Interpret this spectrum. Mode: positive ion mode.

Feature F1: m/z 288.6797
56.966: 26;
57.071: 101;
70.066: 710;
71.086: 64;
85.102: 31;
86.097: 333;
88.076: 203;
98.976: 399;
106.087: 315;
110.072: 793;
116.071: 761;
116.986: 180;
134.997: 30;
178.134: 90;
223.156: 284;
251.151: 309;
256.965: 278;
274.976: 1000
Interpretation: Fragments with one fitting formula: 88.076 C4H10NO+, 86.097 C5H12N+. Retention 1251 s.

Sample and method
Organism: Pseudomonas frederiksbergensis
MS platform: Q Exactive
Preparation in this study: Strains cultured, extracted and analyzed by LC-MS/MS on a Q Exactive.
Run details: strain: OS210
Title: Tiny Earth JGI strains Batch 1
